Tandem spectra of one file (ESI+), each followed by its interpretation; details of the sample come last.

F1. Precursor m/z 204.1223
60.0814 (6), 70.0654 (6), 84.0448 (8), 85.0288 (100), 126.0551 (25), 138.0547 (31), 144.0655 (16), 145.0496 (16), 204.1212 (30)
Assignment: Tentatively Acetylcarnitine, CC(=O)OC(CC(=O)O)C[N+](C)(C)C or a related isomer (C9H18NO4, [M]+). Estimated probability 0.57. The spectrum may be mixed. Elutes at 358 s. Energy setting: 35.
Chance of each structure for C9H18NO4 [M+H]+: 0.30 Acetylcarnitine, CC(=O)OC(CC(=O)O)C[N+](C)(C)C; 0.70 other
Peaks: m/z 204.1212 C9H18NO4+ precursor; m/z 145.0496 C6H9O4+ (C3H9N lost); m/z 144.0655 C6H10NO3+ (C3H8O lost); m/z 138.0547 C7H8NO2+ (C2H10O2 lost); m/z 126.0551 C6H8NO2+ (C3H10O2 lost); m/z 85.0288 C4H5O2+; m/z 84.0448 C4H6NO+; m/z 70.0654 C4H8N+; m/z 60.0814 C3H10N+

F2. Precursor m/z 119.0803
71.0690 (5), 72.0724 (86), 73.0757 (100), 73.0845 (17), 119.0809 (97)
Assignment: Losses from the precursor: CH2O2 to 73.0757. Low-mass fragments fit 73.0757 C3H9N2+. No formula scored well. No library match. Elutes at 352 s. Energy setting: 35.

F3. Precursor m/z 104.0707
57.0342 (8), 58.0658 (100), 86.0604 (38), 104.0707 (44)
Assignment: Likely 3-aminoisobutanoic acid, CC(CN)C(=O)O (C4H9NO2, [M+H]+). Estimated probability 0.70. Elutes at 373 s. Energy setting: 35.
Chance of each structure for C4H9NO2 [M+H]+: 0.70 3-aminoisobutanoic acid, CC(CN)C(=O)O; 0.30 other
Peaks: m/z 104.0707 C4H10NO2+ precursor; m/z 86.0604 C4H8NO+ (H2O lost); m/z 58.0658 C3H8N+ (CH2O2 lost); m/z 57.0342 C3H5O+ (CH5NO lost)

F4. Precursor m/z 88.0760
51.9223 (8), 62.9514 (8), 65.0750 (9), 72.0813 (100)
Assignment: The ion is C4H10NO+. A better scan would help confirm this. Elutes at 326 s. Energy setting: 35.

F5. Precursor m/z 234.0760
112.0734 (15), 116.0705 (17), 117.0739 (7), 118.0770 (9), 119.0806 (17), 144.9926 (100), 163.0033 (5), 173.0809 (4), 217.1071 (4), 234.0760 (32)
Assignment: Likely formula C7H17NO4S ([M+Na]+, ion C7H17NNaO4S+). Likely class: Organic sulfonic acids and derivatives. Estimated probability 0.77. Elutes at 361 s. Energy setting: 35.
Chance of each structure for C7H17NO4S [M+Na]+: 0.37 C[N+](C)(CCO)CCCS(=O)(=O)[O-]; 0.03 CCN(CCO)CCCS(=O)(=O)O (in silico); 0.60 other
Peaks: m/z 234.0760 C7H17NNaO4S+ precursor; m/z 163.0033 C3H8NaO4S+ (C4H9N lost); m/z 144.9926 C3H6NaO3S+ (C4H11NO lost); m/z 116.0705 C5H10NO2+; m/z 112.0734 C4H11NNaO+

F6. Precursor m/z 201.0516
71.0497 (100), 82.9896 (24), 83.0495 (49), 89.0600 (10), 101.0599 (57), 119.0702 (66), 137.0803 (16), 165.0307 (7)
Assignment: Likely OCC(CO)(CO)COP(O)O (C5H13O6P, [M+H]+). Estimated probability 0.72. Elutes at 333 s. Energy setting: 35.
Chance of each structure for C5H13O6P [M+H]+: 0.72 OCC(CO)(CO)COP(O)O; 0.28 other
Peaks: m/z 165.0307 C5H10O4P+ (2 H2O lost); m/z 119.0702 C5H11O3+ (*CC(CO)(CO)CO); m/z 101.0599 C5H9O2+ (H5O4P lost); m/z 89.0600 C4H9O2+; m/z 83.0495 C5H7O+; m/z 82.9896 H4O3P+; m/z 71.0497 C4H7O+

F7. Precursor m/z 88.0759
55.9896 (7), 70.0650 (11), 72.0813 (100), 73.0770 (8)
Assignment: Ion formula probably C4H10NO+. Elutes at 380 s. Energy setting: 35.

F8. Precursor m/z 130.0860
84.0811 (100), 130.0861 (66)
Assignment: Likely formula C6H11NO2 ([M+H]+, ion C6H12NO2+). Estimated probability 0.79. Elutes at 326 s. Energy setting: 35.
Peaks: m/z 130.0861 C6H12NO2+ precursor; m/z 84.0811 C5H10N+ (CH2O2 lost)

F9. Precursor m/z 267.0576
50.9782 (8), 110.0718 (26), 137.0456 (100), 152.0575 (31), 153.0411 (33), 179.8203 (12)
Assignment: [M+Na]+ of C9H12N2O6; probably Pseudouridine, O=c1[nH]cc(C2OC(CO)C(O)C2O)c(=O)[nH]1 or a near isomer. This ion alone may not settle the call. Estimated probability 0.79. Elutes at 339 s. Energy setting: 70.
Peaks: m/z 152.0575 C7H8N2O2+•

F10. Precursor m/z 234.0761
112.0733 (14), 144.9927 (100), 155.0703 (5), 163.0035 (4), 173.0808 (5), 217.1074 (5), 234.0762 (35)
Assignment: [M+Na]+ of C7H17NO4S; best candidate, uncertain: C[N+](C)(CCO)CCCS(=O)(=O)[O-]. Estimated probability 0.59. Elutes at 383 s. Energy setting: 35.
Chance of each structure for C7H17NO4S [M+Na]+: 0.59 C[N+](C)(CCO)CCCS(=O)(=O)[O-]; 0.41 other
Peaks: m/z 234.0762 C7H17NNaO4S+ precursor; m/z 163.0035 C3H8NaO4S+ (C4H9N lost); m/z 144.9927 C3H6NaO3S+ (C4H11NO lost); m/z 112.0733 C4H11NNaO+

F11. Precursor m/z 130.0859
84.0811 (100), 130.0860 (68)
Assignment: Likely formula C6H11NO2 ([M+H]+, ion C6H12NO2+). Estimated probability 0.77. Elutes at 348 s. Energy setting: 35.
Chance of each structure for C6H11NO2 [M+H]+: 0.11 cycloleucine, NC1(C(=O)O)CCCC1; 0.89 other
Peaks: m/z 130.0860 C6H12NO2+ precursor; m/z 84.0811 C5H10N+ (CH2O2 lost)

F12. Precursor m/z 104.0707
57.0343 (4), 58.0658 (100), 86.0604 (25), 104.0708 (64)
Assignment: Likely 3-aminoisobutanoic acid, CC(CN)C(=O)O (C4H9NO2, [M+H]+). Estimated probability 0.70. Elutes at 329 s. Energy setting: 35.
Chance of each structure for C4H9NO2 [M+H]+: 0.70 3-aminoisobutanoic acid, CC(CN)C(=O)O; 0.30 other
Peaks: m/z 104.0708 C4H10NO2+ precursor; m/z 86.0604 C4H8NO+ (H2O lost); m/z 58.0658 C3H8N+ (CH2O2 lost); m/z 57.0343 C3H5O+ (CH5NO lost)

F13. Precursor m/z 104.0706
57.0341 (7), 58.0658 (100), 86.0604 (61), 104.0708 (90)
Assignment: Likely 3-aminoisobutanoic acid, CC(CN)C(=O)O (C4H9NO2, [M+H]+). Estimated probability 0.70. Elutes at 351 s. Energy setting: 35.
Chance of each structure for C4H9NO2 [M+H]+: 0.70 3-aminoisobutanoic acid, CC(CN)C(=O)O; 0.30 other
Peaks: m/z 104.0708 C4H10NO2+ precursor; m/z 86.0604 C4H8NO+ (H2O lost); m/z 58.0658 C3H8N+ (CH2O2 lost); m/z 57.0341 C3H5O+ (CH5NO lost)

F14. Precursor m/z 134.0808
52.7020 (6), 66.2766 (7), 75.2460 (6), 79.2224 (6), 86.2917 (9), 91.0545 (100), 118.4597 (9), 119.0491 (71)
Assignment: Ion formula probably C5H12NO3+. A better scan would help confirm this. Much of the strong signal is not assigned to this ion. Elutes at 383 s. Energy setting: 35.

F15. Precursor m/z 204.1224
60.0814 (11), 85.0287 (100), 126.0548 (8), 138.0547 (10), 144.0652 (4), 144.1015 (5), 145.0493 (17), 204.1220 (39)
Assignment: Tentatively Acetylcarnitine, CC(=O)OC(CC(=O)O)C[N+](C)(C)C or a related isomer (C9H18NO4, [M]+). Estimated probability 0.58. Elutes at 336 s. Energy setting: 35.
Chance of each structure for C9H18NO4 [M+H]+: 0.30 Acetylcarnitine, CC(=O)OC(CC(=O)O)C[N+](C)(C)C; 0.70 other
Peaks: m/z 204.1220 C9H18NO4+ precursor; m/z 145.0493 C6H9O4+ (C3H9N lost); m/z 144.1015 C7H14NO2+ (C2H4O2 lost); m/z 144.0652 C6H10NO3+ (C3H8O lost); m/z 138.0547 C7H8NO2+ (C2H10O2 lost); m/z 126.0548 C6H8NO2+ (C3H10O2 lost); m/z 85.0287 C4H5O2+; m/z 60.0814 C3H10N+

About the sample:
Species: Mus musculus
Mass spectrometer: Thermo Q Exactive Orbitrap
Sample: health: normal pregnancy (euglycemic); material: fetal brain; time: embryonic day 18; genotype: wild type dam; treatment: 13C-glucose infusion of dam for 3 hours; chromatography: HILIC; SeQuant ZIC-HILIC (150 x 2.1mm,5um)
Data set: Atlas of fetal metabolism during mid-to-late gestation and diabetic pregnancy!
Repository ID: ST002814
